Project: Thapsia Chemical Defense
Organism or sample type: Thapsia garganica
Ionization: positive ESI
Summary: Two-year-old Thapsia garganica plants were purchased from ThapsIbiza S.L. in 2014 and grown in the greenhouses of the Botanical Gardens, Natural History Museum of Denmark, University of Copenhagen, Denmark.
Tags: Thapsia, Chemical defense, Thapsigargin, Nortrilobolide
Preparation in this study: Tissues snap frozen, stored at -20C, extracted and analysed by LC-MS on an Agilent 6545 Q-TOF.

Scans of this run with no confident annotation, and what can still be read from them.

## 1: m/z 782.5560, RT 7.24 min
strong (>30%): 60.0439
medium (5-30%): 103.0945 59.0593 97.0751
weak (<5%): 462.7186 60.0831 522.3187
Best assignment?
By mass alone: 97.0751 C5H9N2+, 60.0439 C2H6NO+.

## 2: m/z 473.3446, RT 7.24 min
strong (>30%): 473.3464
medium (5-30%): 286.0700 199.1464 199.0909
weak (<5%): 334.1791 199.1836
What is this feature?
Ion formula probably C24H50NaO7+. This scan alone may not settle the call.

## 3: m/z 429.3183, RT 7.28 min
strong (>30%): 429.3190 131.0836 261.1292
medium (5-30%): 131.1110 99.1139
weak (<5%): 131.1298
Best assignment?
Ion formula probably C22H46NaO6+. This scan alone may not settle the call.
Assigned peaks: 261.1292 = C10H22NaO6+; 429.3190 = precursor

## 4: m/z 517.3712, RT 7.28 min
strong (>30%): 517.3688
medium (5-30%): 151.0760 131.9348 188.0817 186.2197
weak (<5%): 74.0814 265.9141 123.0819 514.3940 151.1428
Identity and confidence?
Ion formula probably C26H54NaO8+. Another ion of the same compound would help confirm this.

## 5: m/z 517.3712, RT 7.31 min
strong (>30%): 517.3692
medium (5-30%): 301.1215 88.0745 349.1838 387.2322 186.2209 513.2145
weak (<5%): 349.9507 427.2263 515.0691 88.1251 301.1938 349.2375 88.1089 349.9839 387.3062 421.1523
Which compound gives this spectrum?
Ion formula probably C26H54NaO8+. This scan alone may not settle the call.

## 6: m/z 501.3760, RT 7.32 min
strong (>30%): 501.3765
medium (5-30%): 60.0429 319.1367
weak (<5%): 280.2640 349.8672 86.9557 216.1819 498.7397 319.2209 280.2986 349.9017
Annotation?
Ion formula probably C26H54NaO7+. This scan alone may not settle the call.

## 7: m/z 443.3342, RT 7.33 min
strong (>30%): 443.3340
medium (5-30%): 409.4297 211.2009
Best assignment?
Ion formula probably C23H48NaO6+. This scan alone may not settle the call.

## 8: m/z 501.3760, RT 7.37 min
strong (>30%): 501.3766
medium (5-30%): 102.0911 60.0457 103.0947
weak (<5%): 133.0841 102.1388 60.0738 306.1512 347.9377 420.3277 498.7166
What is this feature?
Ion formula probably C26H54NaO7+. This scan alone may not settle the call.

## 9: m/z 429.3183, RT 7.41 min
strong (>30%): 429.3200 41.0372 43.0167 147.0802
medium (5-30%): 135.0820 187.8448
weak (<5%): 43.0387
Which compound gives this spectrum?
Ion formula probably C22H46NaO6+. This scan alone may not settle the call.

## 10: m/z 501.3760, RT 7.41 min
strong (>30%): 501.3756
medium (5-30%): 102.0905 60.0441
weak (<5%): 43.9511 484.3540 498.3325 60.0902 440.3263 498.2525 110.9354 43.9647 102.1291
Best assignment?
Ion formula probably C26H54NaO7+. This scan alone may not settle the call.

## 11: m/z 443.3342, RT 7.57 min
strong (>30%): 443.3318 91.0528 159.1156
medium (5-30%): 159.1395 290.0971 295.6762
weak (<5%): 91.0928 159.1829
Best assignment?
Ion formula probably C23H48NaO6+. This scan alone may not settle the call.

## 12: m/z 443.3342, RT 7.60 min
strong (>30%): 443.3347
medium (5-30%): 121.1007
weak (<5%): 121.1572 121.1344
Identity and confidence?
Ion formula probably C23H48NaO6+. This scan alone may not settle the call.
Assigned peaks: 121.1007 = C9H13+; 443.3347 = precursor
Structure candidates for C23H48O6 [M+Na]+, most likely first: 0.17 2-[2-[2-[2-(2-tridecoxyethoxy)ethoxy]ethoxy]ethoxy]ethanol, CCCCCCCCCCCCCOCCOCCOCCOCCOCCO; 0.83 other

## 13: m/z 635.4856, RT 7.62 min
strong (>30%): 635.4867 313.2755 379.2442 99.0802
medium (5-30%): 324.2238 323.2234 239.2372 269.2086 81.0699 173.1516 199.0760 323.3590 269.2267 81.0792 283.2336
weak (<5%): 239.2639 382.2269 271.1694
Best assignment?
By mass alone: 99.0802 C6H11O+, 81.0699 C6H9+.

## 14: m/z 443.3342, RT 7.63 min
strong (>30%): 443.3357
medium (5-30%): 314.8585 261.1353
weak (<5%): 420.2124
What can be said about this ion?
Ion formula probably C23H48NaO6+. This scan alone may not settle the call.

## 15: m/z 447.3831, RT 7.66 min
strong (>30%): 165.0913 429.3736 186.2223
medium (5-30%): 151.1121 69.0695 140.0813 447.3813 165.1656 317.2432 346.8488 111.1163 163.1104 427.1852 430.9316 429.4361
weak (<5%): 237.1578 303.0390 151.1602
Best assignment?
C29H51O3+; most likely C29H50O3 as [M+H]+. No structure assigned. Likely class: Prenol lipids.
Assigned peaks: 69.0695 = C5H9+; 111.1163 = C8H15+; 151.1121 = C10H15O+; 163.1104 = C11H15O+; 165.0913 = C10H13O2+; 429.3736 = C29H49O2+ loss of H2O; 447.3813 = precursor
Structure candidates for C29H50O3 [M+H]+, most likely first: 0.36 Tocopherylquinone, CC1=C(C)C(=O)C(CCC(C)(O)CCCC(C)CCCC(C)CCCC(C)C)=C(C)C1=O; 0.10 13-hydroxy-alpha-tocopherol, Cc1c(C)c2c(c(C)c1O)CCC(C)(CCCC(C)CCCC(C)CCCC(C)CO)O2; 0.09 Cc1c(C)c2c(c(C)c1O)CCC(C)(CCCC(C)CCCC(C)CCCC(C)(C)O)O2; 0.09 Cc1c(C)c2c(c(C)c1O)CCC(C)(CCCC(C)CCCC(C)CCC(O)C(C)C)O2; 0.06 Cc1c(C)c2c(c(C)c1O)CCC(C)(CCCC(C)CC(O)CC(C)CCCC(C)C)O2; 0.30 other
